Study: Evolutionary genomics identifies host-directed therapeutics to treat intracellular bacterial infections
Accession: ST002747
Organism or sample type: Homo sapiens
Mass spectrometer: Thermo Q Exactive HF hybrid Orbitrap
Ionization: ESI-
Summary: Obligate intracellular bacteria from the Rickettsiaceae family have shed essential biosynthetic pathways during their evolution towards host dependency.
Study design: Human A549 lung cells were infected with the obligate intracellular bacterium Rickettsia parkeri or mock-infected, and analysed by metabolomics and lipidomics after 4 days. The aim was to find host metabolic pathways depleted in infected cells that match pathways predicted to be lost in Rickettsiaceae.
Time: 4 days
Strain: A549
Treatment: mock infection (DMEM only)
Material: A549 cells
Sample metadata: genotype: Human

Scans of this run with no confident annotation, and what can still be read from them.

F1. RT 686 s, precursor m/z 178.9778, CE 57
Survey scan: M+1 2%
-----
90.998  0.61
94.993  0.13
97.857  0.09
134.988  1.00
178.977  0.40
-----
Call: Reads as inorganic or metal-containing ion. A better scan would help confirm this.

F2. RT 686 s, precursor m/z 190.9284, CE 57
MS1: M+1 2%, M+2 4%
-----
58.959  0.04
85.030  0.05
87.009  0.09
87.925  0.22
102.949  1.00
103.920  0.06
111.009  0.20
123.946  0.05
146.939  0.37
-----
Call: Reads as inorganic or metal-containing ion.

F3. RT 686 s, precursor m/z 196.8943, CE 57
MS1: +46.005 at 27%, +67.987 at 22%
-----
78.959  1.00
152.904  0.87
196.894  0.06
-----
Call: Reads as inorganic or metal-containing ion. A better scan would help confirm this.

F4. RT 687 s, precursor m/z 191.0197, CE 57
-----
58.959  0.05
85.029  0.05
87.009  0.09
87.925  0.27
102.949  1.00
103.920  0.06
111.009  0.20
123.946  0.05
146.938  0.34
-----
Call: The ion is C6H7O7-. Some main peaks are unassigned, so the spectrum may be mixed. The spectrum may be mixed.

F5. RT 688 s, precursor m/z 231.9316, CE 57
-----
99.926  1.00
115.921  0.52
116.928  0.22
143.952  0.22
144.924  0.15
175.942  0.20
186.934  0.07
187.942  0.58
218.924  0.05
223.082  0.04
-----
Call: Reads as inorganic or metal-containing ion.

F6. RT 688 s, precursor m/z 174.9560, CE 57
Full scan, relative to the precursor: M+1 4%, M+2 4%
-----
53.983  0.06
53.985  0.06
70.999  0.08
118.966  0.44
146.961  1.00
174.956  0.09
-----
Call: Reads as inorganic or metal-containing ion.

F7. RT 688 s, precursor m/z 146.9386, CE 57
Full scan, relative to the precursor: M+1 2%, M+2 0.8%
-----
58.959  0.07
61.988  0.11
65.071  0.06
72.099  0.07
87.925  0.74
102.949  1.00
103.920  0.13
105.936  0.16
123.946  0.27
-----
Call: Reads as inorganic or metal-containing ion.

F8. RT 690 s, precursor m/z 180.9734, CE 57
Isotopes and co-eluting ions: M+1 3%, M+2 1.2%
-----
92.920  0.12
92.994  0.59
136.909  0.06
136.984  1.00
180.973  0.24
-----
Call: Reads as inorganic or metal-containing ion.

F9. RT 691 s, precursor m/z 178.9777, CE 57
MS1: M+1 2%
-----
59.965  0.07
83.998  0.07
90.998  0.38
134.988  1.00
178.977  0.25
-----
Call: Reads as inorganic or metal-containing ion.

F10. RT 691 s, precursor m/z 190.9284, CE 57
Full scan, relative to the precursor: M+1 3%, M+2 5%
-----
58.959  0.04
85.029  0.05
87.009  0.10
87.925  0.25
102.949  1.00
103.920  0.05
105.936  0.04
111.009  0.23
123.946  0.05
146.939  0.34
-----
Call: Reads as inorganic or metal-containing ion.

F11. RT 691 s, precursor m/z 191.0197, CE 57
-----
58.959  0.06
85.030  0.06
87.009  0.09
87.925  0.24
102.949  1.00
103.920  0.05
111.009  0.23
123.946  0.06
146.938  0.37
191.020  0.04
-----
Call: The ion is C6H7O7-. Some main peaks are unassigned, so the spectrum may be mixed. The spectrum may be mixed.

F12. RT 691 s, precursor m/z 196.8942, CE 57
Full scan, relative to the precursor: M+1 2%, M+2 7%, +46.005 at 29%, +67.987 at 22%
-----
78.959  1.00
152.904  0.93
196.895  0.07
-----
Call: Reads as inorganic or metal-containing ion. A better scan would help confirm this.

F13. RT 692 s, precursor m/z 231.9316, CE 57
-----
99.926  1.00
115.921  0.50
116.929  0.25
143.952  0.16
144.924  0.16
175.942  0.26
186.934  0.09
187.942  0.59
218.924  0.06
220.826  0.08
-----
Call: Reads as inorganic or metal-containing ion.

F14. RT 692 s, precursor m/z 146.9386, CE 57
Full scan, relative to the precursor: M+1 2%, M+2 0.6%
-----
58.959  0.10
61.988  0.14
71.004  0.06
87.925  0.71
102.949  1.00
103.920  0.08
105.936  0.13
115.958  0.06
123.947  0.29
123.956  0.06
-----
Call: Reads as inorganic or metal-containing ion.

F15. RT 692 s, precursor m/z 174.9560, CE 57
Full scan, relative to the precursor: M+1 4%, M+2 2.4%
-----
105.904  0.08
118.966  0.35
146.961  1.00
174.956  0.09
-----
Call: Likely calcium adduct ion: CaC3H3O6-. A better scan would help confirm this.
